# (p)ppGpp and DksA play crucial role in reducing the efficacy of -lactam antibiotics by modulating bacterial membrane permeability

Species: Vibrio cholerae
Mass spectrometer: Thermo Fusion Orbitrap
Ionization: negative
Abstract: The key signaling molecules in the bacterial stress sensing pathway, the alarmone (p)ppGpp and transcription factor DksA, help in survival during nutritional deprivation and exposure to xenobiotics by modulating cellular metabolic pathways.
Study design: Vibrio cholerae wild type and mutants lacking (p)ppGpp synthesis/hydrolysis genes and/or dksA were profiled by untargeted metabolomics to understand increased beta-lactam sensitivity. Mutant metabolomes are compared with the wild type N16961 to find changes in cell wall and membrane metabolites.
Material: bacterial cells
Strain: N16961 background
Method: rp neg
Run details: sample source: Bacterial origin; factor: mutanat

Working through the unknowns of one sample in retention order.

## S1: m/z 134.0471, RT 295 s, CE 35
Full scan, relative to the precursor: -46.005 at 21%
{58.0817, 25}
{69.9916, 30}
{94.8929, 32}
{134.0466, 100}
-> Best ion formula, uncertain: C5H4N5-. A better scan would help confirm this.

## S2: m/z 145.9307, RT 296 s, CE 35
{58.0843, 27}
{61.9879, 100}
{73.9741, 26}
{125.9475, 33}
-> Likely inorganic or metal-containing ion. A better scan would help confirm this. (p = 0.78)

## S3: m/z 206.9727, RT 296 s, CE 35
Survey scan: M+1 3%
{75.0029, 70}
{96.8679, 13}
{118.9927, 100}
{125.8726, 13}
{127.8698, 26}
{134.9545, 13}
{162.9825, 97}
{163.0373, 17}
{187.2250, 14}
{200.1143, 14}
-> Likely inorganic or metal-containing ion. A better scan would help confirm this. (p = 0.78)

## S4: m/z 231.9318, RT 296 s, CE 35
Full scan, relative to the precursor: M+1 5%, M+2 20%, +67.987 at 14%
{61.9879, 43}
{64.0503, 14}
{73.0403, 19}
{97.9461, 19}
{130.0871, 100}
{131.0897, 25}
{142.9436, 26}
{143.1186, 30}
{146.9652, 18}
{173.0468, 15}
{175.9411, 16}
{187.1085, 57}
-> Likely inorganic or metal-containing ion. A better scan would help confirm this. (p = 0.78)

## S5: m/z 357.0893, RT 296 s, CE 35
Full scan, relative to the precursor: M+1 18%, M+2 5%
{78.9588, 100} O3P-
{96.9692, 43} H2O4P-
{242.1883, 17}
{357.0886, 36} C11H22N2O7PS- (precursor)
-> [M-H]- of C11H23N2O7PS; best candidate, uncertain: Phosphopantetheine, CC(C)(COP(=O)(O)O)C(O)C(=O)NCCC(=O)NCCS. (p = 0.66).
Candidates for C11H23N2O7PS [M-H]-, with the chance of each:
- Phosphopantetheine, CC(C)(COP(=O)(O)O)C(O)C(=O)NCCC(=O)NCCS, p=66%
- CC(C)(CO)C(OP(=O)(O)O)C(=O)NCCC(=O)NCCS, p=6%
- none of these, p=28%

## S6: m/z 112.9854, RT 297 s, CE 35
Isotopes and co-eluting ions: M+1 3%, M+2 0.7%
{68.9955, 100} CF3- (CO2 lost)
-> Likely Trifluoroacetic acid, O=C(O)C(F)(F)F (C2HF3O2, [M-H]-). Likely class: Carboxylic acids and derivatives. A better scan would help confirm this. (p = 0.76).
Candidates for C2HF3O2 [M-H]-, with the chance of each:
- Trifluoroacetic acid, O=C(O)C(F)(F)F, p=76%
- none of these, p=24%

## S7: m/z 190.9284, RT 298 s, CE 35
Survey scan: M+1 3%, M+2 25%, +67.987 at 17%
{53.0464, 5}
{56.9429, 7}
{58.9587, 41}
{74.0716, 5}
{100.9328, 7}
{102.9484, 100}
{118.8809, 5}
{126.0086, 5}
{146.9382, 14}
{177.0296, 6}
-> Likely inorganic or metal-containing ion. (p = 0.80)

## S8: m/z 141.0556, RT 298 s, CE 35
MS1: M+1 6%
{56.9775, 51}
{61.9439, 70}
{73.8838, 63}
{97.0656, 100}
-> Best ion formula, uncertain: C7H9O3-. Much of the strong signal is not assigned to this ion.

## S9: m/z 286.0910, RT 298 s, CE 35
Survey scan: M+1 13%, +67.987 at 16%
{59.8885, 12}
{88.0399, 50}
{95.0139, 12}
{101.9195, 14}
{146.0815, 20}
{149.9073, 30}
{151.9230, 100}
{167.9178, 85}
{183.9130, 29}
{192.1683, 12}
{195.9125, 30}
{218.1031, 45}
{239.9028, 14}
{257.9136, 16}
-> Best ion formula, uncertain: C10H17NNaO7-. This ion alone may not settle the call. Much of the strong signal is not assigned to this ion.

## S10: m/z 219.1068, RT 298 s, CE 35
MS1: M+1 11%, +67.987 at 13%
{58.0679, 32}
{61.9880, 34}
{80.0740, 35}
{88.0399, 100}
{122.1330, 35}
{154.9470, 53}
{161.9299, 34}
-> Best ion formula, uncertain: C9H16NO5-. The selected precursor is its M+1 isotope peak.

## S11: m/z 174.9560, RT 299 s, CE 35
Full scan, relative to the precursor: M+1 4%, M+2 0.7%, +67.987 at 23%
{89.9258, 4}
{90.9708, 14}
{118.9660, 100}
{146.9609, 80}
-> Likely calcium adduct ion: CaC3H3O6-. (p = 0.89)

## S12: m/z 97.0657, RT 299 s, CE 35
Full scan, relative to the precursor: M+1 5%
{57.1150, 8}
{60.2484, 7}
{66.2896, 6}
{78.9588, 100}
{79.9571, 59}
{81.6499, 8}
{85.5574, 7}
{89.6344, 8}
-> Best ion formula, uncertain: C6H9O-. May be an in-source fragment. Much of the strong signal is not assigned to this ion.

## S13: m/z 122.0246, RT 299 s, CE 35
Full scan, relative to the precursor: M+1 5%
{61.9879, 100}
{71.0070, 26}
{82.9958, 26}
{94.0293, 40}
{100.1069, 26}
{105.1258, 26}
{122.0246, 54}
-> The ion is C6H4NO2-. A better scan would help confirm this. Much of the strong signal is not assigned to this ion.

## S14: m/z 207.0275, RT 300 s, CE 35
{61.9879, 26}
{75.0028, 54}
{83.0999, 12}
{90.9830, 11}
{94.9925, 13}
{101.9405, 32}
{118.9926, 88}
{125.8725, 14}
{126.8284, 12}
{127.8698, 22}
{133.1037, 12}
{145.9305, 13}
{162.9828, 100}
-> The ion is C8H8NaO5-. This ion alone may not settle the call. Much of the strong signal is not assigned to this ion. The spectrum may be mixed.

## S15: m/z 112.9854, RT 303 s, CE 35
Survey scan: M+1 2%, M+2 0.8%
{68.9955, 100} CF3- (CO2 lost)
-> Likely Trifluoroacetic acid, O=C(O)C(F)(F)F (C2HF3O2, [M-H]-). Likely class: Carboxylic acids and derivatives. A better scan would help confirm this. (p = 0.76).
Candidates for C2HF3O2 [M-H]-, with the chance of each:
- Trifluoroacetic acid, O=C(O)C(F)(F)F, p=76%
- none of these, p=24%

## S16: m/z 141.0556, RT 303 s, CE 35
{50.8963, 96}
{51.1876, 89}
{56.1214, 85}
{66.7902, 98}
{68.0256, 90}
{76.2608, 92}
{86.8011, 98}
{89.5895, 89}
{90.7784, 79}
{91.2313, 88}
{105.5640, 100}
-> Best ion formula, uncertain: C7H9O3-. A better scan would help confirm this. Much of the strong signal is not assigned to this ion. The spectrum may be mixed.

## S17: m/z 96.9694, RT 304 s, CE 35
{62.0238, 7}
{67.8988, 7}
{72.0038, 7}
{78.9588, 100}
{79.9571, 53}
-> Likely inorganic or metal-containing ion. (p = 0.65) The spectrum may be mixed.

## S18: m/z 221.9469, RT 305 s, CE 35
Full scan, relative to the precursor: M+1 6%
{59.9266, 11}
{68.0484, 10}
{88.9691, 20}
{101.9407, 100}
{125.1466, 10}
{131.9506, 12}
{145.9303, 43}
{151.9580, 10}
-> Likely inorganic or metal-containing ion. (p = 0.80)

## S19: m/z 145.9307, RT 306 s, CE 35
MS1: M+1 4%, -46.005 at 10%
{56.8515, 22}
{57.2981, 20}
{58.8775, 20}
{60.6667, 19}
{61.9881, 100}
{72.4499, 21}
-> Likely inorganic or metal-containing ion. A better scan would help confirm this. (p = 0.78)
